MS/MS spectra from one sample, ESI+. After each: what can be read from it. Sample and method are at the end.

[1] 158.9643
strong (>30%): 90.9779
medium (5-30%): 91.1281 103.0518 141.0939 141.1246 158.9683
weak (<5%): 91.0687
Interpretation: Probably not a sample metabolite as such: salt cluster ion, C2H2O4Na3+. This scan alone may not settle the call. (p = 0.95). Observed at 589 s.

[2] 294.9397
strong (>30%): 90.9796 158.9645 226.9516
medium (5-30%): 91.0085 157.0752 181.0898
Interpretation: Probably not a sample metabolite as such: salt cluster ion, C4O4F6Na3+. (p = 0.97). Observed at 589 s.

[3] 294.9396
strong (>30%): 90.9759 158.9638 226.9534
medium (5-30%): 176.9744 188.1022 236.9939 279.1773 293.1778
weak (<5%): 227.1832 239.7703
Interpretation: Probably not a sample metabolite as such: salt cluster ion, C4O4F6Na3+. (p = 0.97). Observed at 592 s.

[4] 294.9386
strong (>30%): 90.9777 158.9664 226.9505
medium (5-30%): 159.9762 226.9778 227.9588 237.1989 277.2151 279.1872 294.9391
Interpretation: Probably not a sample metabolite as such: salt cluster ion, C4O4F6Na3+. (p = 0.97). Observed at 593 s.

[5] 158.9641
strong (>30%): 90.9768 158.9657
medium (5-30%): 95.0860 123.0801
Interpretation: Probably not a sample metabolite as such: salt cluster ion, C2H2O4Na3+. This scan alone may not settle the call. (p = 0.94). Observed at 593 s.

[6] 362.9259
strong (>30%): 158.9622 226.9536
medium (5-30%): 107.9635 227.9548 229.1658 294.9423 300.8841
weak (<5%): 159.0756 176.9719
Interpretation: Reads as inorganic or metal-containing ion. (p = 0.80). Observed at 593 s.

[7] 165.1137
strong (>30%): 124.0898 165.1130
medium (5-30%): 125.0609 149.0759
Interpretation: Best ion formula, uncertain: C8H13N4+. This scan alone may not settle the call. Observed at 594 s.

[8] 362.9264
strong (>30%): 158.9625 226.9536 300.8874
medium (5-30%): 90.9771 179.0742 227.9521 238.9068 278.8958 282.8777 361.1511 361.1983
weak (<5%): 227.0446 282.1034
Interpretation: Reads as inorganic or metal-containing ion. (p = 0.80). Observed at 594 s.

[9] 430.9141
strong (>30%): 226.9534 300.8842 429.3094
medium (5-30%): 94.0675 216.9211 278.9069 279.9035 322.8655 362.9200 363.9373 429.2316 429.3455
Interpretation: Reads as inorganic or metal-containing ion. This scan alone may not settle the call. (p = 0.71). Observed at 594 s.

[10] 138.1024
strong (>30%): 138.1035 [C7H12N3+ precursor]
medium (5-30%): 82.0659 [C5H8N+ (C2H4N2 lost)] 94.0626
Interpretation: C7H12N3+; most likely C7H11N3 as [M+H]+. No structure assigned. This scan alone may not settle the call. (p = 0.82). Observed at 595 s.
Structure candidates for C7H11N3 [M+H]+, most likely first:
- (5-methylimino-1,2-dihydropyridin-6-ylidene)methanamine, CN=C1C=CCNC1=CN: 20%
- 1,4,6-trimethylpyrimidin-2-imine, Cc1cc(C)n(C)c(=N)n1: 6%
- 4,6,6-trimethyl-1,3,5-triazepine, CC1=NC(C)(C)C=NC=N1: 5%
- other: 69%

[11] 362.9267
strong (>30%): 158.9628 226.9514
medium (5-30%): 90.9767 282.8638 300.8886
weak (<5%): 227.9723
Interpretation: Reads as inorganic or metal-containing ion. (p = 0.80). Observed at 596 s.

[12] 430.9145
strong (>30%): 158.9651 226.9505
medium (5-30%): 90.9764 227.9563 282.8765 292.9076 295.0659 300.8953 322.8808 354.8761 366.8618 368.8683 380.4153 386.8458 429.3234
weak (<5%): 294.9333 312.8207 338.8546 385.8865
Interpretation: Reads as inorganic or metal-containing ion. (p = 0.80). Observed at 597 s.

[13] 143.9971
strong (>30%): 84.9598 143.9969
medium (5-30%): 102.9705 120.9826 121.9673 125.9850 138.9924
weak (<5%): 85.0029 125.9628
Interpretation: Reads as inorganic or metal-containing ion. (p = 0.80). Observed at 598 s.

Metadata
Source: Homo sapiens
MS platform: maXis
Study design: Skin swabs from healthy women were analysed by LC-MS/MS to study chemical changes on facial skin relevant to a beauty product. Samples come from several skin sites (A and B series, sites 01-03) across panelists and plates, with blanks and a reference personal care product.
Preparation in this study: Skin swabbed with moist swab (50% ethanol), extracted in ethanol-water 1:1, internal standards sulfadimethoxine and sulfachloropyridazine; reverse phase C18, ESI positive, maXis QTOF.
Run details: clinical group: healthy; extract: ethanol-water 1:1; material: facial skin swab; method: C18 reverse phase, ESI positive, maXis
Data set: Shiseido skin samples
